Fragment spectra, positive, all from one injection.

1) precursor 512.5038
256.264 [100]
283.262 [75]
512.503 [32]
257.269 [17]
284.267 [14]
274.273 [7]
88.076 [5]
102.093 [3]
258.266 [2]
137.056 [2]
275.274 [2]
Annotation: The ion is C32H66NO3+. A better scan would help confirm this. RT 12.4 min.
Peak formulas, by exact mass: 512.503: C32H66NO3+ precursor; 283.262: C18H35O2+; 274.273: C16H36NO2+; 256.264: C16H34NO+; 88.076: C4H10NO+
Candidates for C32H65NO3 [M+H]+, with the chance of each: 2-[dodecyl(2-hydroxyethyl)amino]ethyl hexadecanoate, CCCCCCCCCCCCCCCC(=O)OCCN(CCO)CCCCCCCCCCCC, p=10%; something else, p=90%

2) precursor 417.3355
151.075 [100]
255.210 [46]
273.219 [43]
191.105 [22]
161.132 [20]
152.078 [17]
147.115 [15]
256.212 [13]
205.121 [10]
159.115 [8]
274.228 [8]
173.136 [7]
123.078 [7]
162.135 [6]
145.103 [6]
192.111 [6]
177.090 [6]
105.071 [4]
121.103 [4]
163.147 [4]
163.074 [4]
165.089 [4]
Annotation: [M+H]+ of C27H44O3; a weak lead is Tigogenin, CC1CCC2(OC1)OC1CC3C4CCC5CC(O)CCC5(C)C4CCC3(C)C1C2C or something close to it. A better scan would help confirm this. RT 12.6 min.
Peak formulas, by exact mass: 273.219: C19H29O+; 255.210: C19H27+; 205.121: C13H17O2+; 191.105: C12H15O2+; 163.147: C12H19+; 161.132: C12H17+; 151.075: C9H11O2+
Candidates for C27H44O3 [M+H]+, with the chance of each: Tigogenin, CC1CCC2(OC1)OC1CC3C4CCC5CC(O)CCC5(C)C4CCC3(C)C1C2C, p=31%; CC1CCC2(OC1)OC1CC3C4CCC5CCC(O)CC5(C)C4CCC3(C)C1C2C, p=17%; CC1CCC2(OC1)OC1CC3C4CCC5CCCCC5(C)C4CC(O)C3(C)C1C2C, p=6%; CC1=C(CCC(C)CO)OC2CC3C4CCC5CC(O)CCC5(C)C4CCC3(C)C12, p=4%; something else, p=42%

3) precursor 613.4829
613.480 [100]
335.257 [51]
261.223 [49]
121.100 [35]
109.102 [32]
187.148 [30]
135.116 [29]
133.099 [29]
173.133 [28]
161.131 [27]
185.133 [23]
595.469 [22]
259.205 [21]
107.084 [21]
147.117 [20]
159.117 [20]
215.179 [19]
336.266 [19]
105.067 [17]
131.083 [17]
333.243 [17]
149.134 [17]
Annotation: Best ion formula, uncertain: C39H65O5+. RT 12.8 min.
Peak formulas, by exact mass: 613.480: C39H65O5+ precursor; 595.469: C39H63O4+ (H2O lost); 336.266: C21H36O3+•; 335.257: C21H35O3+; 333.243: C21H33O3+; 259.205: C18H27O+; 215.179: C16H23+; 187.148: C14H19+; 173.133: C13H17+; 159.117: C12H15+; 147.117: C11H15+; 135.116: C10H15+; 109.102: C8H13+

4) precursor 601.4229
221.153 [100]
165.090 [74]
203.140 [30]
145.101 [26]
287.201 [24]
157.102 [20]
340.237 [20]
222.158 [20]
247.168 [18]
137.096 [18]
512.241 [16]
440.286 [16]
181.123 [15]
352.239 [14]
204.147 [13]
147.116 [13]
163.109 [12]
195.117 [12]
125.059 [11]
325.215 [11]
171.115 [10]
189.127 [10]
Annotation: Best ion formula, uncertain: C40H57O4+. RT 12.8 min.
Peak formulas, by exact mass: 352.239: C24H32O2+•; 325.215: C22H29O2+; 287.201: C19H27O2+; 247.168: C16H23O2+; 221.153: C14H21O2+; 195.117: C15H15+; 189.127: C13H17O+; 181.123: C11H17O2+; 147.116: C11H15+; 145.101: C11H13+; 137.096: C9H13O+; 125.059: C7H9O2+

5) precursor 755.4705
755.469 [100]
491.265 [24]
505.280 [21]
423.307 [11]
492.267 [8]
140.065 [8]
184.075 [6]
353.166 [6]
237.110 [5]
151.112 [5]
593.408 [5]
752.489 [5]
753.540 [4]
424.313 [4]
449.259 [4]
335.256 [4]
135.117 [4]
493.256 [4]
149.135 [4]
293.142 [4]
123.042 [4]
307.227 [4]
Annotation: Best ion formula, uncertain: C42H68NaO10+. RT 13.0 min.
Peak formulas, by exact mass: 755.469: C42H68NaO10+ precursor; 505.280: C28H41O8+; 493.256: C28H38NaO6+; 491.265: C27H39O8+; 423.307: C23H44NaO5+; 307.227: C19H31O3+; 237.110: C11H18NaO4+; 151.112: C10H15O+; 135.117: C10H15+; 123.042: C5H8NaO2+

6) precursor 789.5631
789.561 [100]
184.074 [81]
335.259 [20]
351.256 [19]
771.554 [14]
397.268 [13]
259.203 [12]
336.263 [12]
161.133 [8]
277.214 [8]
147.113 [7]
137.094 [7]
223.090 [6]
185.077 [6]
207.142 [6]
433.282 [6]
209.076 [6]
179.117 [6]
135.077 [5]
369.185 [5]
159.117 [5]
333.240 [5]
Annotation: Losses from the precursor: H2O to 771.554. Low-mass fragments fit 159.117 C12H15+. RT 13.0 min.

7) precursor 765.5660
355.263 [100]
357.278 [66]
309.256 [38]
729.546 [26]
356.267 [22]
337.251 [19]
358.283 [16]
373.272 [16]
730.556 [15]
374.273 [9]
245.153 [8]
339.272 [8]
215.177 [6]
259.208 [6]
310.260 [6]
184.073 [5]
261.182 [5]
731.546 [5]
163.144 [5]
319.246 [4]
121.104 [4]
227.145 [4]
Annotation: Best ion formula, uncertain: C48H77O7+. RT 13.1 min.
Peak formulas, by exact mass: 729.546: C48H73O5+ (2 H2O lost); 373.272: C24H37O3+; 357.278: C24H37O2+; 355.263: C24H35O2+; 337.251: C24H33O+; 319.246: C17H35O5+; 309.256: C23H33+; 245.153: C16H21O2+
Candidates for C48H76O7 [M+H]+, with the chance of each: CC(CCC(=O)OC1CCC2(C)C(CCC3C2CC(O)C2(C)C(C(C)CCC(=O)O)CCC32)C1)C1CCC2C3CCC4CC(O)CCC4(C)C3CC(=O)C12C, p=16%; something else, p=84%

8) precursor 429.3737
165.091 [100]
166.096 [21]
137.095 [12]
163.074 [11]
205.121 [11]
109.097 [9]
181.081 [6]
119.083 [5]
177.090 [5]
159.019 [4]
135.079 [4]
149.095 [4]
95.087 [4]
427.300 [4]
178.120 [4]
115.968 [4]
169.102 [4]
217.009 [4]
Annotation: Best ion formula, uncertain: C29H49O2+. A better scan would help confirm this. RT 13.1 min.
Peak formulas, by exact mass: 177.090: C11H13O2+; 165.091: C10H13O2+; 137.095: C9H13O+

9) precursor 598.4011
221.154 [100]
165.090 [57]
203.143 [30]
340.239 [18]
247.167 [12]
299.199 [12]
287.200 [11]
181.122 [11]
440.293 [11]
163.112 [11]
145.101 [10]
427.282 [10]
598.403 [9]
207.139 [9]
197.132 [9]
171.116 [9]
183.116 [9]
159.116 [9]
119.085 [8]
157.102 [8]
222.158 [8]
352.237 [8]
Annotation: Low-mass fragments fit 171.116 C13H15+, 163.112 C11H15O+, 159.116 C12H15+, 145.101 C11H13+, 119.085 C9H11+. RT 13.3 min.

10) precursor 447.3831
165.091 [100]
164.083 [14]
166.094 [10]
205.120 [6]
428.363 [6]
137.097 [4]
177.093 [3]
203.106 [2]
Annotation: Best ion formula, uncertain: C29H51O3+. This ion alone may not settle the call. RT 13.3 min.
Peak formulas, by exact mass: 165.091: C10H13O2+; 164.083: C10H12O2+•

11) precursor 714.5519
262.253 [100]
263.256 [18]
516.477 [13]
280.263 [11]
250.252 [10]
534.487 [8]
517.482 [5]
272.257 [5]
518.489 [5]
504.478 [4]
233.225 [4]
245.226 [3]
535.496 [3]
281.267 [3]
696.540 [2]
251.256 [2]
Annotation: Ion C40H76NO9+, likely [M+H]+ of C40H75NO9; structure open. RT 13.4 min.
Peak formulas, by exact mass: 534.487: C34H64NO3+; 516.477: C34H62NO2+; 504.478: C33H62NO2+; 280.263: C18H34NO+; 272.257: C16H34NO2+; 262.253: C18H32N+; 250.252: C17H32N+

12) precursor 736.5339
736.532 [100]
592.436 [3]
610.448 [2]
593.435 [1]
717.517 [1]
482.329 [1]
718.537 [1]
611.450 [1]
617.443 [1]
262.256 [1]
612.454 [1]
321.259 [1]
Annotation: The ion is C40H75NNaO9+. This ion alone may not settle the call. RT 13.4 min.

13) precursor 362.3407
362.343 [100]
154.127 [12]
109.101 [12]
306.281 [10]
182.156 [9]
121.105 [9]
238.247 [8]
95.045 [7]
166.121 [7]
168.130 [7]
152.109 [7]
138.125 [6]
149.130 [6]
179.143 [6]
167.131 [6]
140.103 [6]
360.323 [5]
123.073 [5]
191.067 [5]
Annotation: Best ion formula, uncertain: C24H44NO+. A better scan would help confirm this. RT 13.5 min.

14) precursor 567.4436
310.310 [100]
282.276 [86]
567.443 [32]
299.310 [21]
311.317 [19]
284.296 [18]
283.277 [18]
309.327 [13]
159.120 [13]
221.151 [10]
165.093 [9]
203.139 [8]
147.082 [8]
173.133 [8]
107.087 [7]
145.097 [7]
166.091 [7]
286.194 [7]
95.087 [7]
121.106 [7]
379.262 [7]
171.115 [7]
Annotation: Low-mass fragments fit 173.133 C13H17+, 145.097 C6H13N2O2+. RT 13.5 min.

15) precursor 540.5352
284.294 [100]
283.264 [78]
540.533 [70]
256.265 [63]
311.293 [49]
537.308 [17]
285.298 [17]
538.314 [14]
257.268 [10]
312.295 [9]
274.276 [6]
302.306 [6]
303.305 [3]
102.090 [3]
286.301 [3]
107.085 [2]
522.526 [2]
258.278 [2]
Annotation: The ion is C34H70NO3+. A better scan would help confirm this. RT 13.5 min.
Peak formulas, by exact mass: 540.533: C34H70NO3+ precursor; 311.293: C20H39O2+; 302.306: C18H40NO2+; 284.294: C18H38NO+; 283.264: C18H35O2+

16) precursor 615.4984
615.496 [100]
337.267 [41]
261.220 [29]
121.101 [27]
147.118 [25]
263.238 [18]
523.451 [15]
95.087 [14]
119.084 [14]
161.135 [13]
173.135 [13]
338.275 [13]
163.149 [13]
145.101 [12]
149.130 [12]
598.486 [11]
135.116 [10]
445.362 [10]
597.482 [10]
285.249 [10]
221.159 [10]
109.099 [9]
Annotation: The ion is C39H67O5+. RT 13.5 min.

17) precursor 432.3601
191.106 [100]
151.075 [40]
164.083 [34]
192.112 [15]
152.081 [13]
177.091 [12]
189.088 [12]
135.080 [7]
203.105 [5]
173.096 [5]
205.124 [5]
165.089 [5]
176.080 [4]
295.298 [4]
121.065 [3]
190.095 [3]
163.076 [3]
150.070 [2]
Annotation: Ranked ion formulas (unconfirmed): C26H46N3O2+ (85% of fragment height). RT 13.8 min.

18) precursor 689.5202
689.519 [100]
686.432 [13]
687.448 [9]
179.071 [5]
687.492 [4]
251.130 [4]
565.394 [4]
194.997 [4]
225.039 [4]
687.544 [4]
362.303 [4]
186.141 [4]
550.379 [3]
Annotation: Best ion formula, uncertain: C37H74N2O7P+. A better scan would help confirm this. RT 13.8 min.

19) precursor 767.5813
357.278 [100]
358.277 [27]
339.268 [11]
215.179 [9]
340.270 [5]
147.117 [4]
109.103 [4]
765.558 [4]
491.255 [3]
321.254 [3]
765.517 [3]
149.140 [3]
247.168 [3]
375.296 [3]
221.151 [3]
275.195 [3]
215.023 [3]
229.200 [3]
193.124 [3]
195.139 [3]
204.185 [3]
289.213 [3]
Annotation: [M+H]+ of C48H78O7; probably CC(CCC(=O)O)C1CCC2C3C(O)CC4CC(OC(=O)CCC(C)C5CCC6C7CCC8CC(O)CCC8(C)C7CC(O)C56C)CCC4(C)C3CCC12C or a near isomer. A better scan would help confirm this. RT 13.9 min.
Peak formulas, by exact mass: 357.278: C24H37O2+; 339.268: C24H35O+; 215.179: C16H23+; 147.117: C11H15+
Candidates for C48H78O7 [M+H]+, with the chance of each: CC(CCC(=O)OC1CCC2(C)C(C1)CC(O)C1C2CCC2(C)C(C(C)CCC(=O)O)CCC12)C1CCC2C3C(O)CC4CC(O)CCC4(C)C3CCC12C, p=12%; CC(CCC(=O)O)C1CCC2C3C(O)CC4CC(OC(=O)CCC(C)C5CCC6C7CCC8CC(O)CCC8(C)C7CC(O)C56C)CCC4(C)C3CCC12C, p=3%; CC(CCC(=O)OC1CCC2(C)C(CCC3C2CC(O)C2(C)C(C(C)CCC(=O)O)CCC32)C1)C1CCC2C3CCC4CC(O)CCC4(C)C3CC(O)C12C, p=3%; CC(CCC(=O)OC1CCC2(C)C(CCC3C2CC(O)C2(C)C(C(C)CCC(=O)O)CCC32)C1)C1CCC2C3C(O)CC4CC(O)CCC4(C)C3CCC12C, p=3%; something else, p=79%

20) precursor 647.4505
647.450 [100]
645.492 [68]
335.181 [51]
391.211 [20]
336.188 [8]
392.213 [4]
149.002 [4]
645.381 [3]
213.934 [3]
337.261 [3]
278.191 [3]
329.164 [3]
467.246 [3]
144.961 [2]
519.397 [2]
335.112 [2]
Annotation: Best ion formula, uncertain: C36H64NaO8+. A better scan would help confirm this. RT 13.9 min.

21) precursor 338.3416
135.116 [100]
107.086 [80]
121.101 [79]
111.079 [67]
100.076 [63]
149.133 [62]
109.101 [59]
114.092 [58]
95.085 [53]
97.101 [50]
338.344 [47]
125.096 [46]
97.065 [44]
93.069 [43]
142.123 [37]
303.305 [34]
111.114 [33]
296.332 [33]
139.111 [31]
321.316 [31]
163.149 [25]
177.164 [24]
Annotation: Ion C22H44NO+, likely [M+H]+ of C22H43NO; structure open. RT 13.9 min.
Peak formulas, by exact mass: 338.344: C22H44NO+ precursor; 321.316: C22H41O+ (NH3 lost); 303.305: C22H39+ (H2O + NH3 lost); 177.164: C13H21+; 149.133: C11H17+; 139.111: C9H15O+; 135.116: C10H15+; 125.096: C8H13O+; 121.101: C9H13+; 114.092: C6H12NO+; 111.079: C7H11O+; 109.101: C8H13+; 107.086: C8H11+; 100.076: C5H10NO+; 97.101: C7H13+; 97.065: C6H9O+; 95.085: C7H11+; 93.069: C7H9+

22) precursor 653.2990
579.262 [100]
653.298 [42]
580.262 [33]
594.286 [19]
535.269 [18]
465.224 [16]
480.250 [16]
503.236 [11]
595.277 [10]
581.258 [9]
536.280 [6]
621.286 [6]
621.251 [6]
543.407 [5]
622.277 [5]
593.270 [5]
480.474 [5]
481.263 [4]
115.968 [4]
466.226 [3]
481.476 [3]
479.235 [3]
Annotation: Ion C37H41N4O7+, likely [M+H]+ of C37H40N4O7; structure open. RT 14.0 min.
Peak formulas, by exact mass: 653.298: C37H41N4O7+ precursor; 595.277: C36H39N2O6+ (CH2N2O lost); 579.262: C34H35N4O5+ (C3H6O2 lost); 536.280: C35H38NO4+; 503.236: C36H29N3+•

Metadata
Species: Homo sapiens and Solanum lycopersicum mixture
Mass spectrometer: maXis
Extract: 70/30 methanol/water, SPE Oasis HLB
Serum percent: 0
Material: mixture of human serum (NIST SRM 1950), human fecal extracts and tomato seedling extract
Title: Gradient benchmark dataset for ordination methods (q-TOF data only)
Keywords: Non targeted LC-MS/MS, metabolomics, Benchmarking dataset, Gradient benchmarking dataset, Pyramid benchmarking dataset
